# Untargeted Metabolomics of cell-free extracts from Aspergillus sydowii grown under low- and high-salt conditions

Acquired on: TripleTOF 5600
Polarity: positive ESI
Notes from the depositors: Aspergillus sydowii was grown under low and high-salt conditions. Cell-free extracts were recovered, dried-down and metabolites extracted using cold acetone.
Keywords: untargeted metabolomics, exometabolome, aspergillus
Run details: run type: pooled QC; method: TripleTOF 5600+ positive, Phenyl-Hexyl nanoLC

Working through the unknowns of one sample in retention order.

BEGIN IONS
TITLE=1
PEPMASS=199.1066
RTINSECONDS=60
69.073 4
71.050 1 C4H7O+
83.086 1 C6H11+
111.043 19
111.118 22 C8H15+ (CN2O3 lost)
125.072 4 C6H9N2O+ (C3H6O2 lost)
135.096 1
140.963 1
153.038 2
153.103 14 C8H13N2O+ (CH2O2 lost)
157.977 1
163.087 5 C9H11N2O+ (2 H2O lost)
171.078 2 C7H11N2O3+ (C2H4 lost)
181.098 16 C9H13N2O2+ (H2O lost)
199.108 100 C9H15N2O3+ precursor
END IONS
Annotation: Likely formula C9H14N2O3 ([M+H]+, ion C9H15N2O3+).

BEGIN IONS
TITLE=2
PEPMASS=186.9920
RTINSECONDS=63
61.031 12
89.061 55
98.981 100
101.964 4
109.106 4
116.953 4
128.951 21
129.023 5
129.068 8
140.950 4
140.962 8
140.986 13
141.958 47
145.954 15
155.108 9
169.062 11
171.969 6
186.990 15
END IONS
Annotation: Likely inorganic or metal-containing ion.

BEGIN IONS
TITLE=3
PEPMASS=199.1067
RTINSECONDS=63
55.057 1
69.072 5
71.051 2 C4H7O+
83.087 1 C6H11+
105.033 1 C7H5O+ (C2H10N2O2 lost)
111.042 15
111.117 20 C8H15+ (CN2O3 lost)
121.076 2 C7H9N2+ (C2H6O3 lost)
125.070 4 C6H9N2O+ (C3H6O2 lost)
153.102 12 C8H13N2O+ (CH2O2 lost)
157.973 4
163.086 4 C9H11N2O+ (2 H2O lost)
163.150 2
171.113 2 C8H15N2O2+ (CO lost)
181.034 1
181.096 16 C9H13N2O2+ (H2O lost)
181.139 1
199.108 100 C9H15N2O3+ precursor
END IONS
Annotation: Likely formula C9H14N2O3 ([M+H]+, ion C9H15N2O3+).

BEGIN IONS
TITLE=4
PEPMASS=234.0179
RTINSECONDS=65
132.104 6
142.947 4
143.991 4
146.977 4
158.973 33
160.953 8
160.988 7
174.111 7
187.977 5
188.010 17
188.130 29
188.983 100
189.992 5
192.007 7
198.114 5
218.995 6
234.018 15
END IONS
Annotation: Likely inorganic or metal-containing ion.

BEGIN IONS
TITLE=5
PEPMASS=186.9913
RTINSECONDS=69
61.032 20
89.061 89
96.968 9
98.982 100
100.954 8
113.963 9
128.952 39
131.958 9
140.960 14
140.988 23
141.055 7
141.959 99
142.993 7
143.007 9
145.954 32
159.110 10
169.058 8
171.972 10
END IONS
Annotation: Likely inorganic or metal-containing ion.

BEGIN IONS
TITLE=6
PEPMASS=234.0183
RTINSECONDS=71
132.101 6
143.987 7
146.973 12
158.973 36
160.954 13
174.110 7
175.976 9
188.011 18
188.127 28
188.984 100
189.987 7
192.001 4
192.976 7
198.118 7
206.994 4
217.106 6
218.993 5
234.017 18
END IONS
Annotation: Likely inorganic or metal-containing ion.

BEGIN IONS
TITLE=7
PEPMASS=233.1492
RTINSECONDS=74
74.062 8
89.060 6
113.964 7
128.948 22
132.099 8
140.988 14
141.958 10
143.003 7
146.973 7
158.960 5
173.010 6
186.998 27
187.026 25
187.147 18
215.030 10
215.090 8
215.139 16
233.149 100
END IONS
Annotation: The ion is C10H21N2O4+. This scan alone may not settle the call.

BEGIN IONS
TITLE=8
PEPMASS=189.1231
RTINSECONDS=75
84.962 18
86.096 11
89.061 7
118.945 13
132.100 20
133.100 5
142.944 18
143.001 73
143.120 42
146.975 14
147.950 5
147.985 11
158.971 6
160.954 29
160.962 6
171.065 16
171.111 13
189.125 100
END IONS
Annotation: The ion is C8H17N2O3+. This scan alone may not settle the call.
